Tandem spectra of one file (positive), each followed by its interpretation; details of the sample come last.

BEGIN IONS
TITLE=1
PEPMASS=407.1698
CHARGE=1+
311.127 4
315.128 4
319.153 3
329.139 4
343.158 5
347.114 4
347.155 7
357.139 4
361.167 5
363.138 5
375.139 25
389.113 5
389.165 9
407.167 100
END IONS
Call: Tentative composition C21H27O8+. A better scan would help confirm this. Observed at 297 s.

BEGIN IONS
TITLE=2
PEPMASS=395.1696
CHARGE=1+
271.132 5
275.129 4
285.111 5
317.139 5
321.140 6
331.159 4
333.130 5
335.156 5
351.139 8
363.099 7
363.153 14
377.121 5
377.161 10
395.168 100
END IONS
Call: Likely formula C20H26O8 ([M+H]+, ion C20H27O8+). Observed at 302 s.

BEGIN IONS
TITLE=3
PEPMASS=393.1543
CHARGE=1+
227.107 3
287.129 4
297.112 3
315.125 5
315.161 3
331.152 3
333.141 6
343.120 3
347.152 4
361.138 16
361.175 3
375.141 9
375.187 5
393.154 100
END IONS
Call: Tentative composition C20H25O8+. A better scan would help confirm this. Observed at 302 s.

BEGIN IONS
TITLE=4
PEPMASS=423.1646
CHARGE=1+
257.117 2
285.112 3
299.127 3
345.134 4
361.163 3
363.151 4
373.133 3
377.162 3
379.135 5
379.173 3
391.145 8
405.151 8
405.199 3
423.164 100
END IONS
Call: Ion formula C21H27O9+; adduct and structure open. Observed at 303 s.

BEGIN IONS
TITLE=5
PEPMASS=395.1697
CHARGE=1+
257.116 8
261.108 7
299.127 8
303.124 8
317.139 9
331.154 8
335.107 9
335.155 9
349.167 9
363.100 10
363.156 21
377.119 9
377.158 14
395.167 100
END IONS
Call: Likely formula C20H26O8 ([M+H]+, ion C20H27O8+). Observed at 307 s.

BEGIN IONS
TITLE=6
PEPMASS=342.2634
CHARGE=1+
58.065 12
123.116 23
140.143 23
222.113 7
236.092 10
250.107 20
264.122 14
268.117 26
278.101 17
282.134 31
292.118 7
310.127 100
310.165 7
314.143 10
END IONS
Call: Small ions: 140.143 C9H18N+, 123.116 C9H15+, 58.065 C3H8N+. Observed at 307 s.

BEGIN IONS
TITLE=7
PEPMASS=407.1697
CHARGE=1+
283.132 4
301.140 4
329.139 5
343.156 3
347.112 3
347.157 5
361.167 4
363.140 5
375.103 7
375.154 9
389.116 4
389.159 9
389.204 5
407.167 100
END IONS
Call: Tentative composition C21H27O8+. Observed at 311 s.

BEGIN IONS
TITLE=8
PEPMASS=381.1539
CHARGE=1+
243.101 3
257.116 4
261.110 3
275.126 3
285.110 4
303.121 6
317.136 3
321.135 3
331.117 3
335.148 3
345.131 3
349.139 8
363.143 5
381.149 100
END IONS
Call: Precursor loses H2O to 363.143, 2 H2O to 345.131, CH2O2 to 335.148, CH2O2 + H2O to 317.136. Observed at 312 s.

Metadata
Source given for the study: environmental samples
Mass spectrometer: LTQ Orbitrap Elite
Run details: latitude and longitude as deposited: 32.58 N, 117.14 W; setting: pier ocean water; material: seawater or river water; method: LC-MS/MS positive mode, LTQ Orbitrap Elite; site: Imperial Beach; extract: PPL solid-phase extraction
Dataset: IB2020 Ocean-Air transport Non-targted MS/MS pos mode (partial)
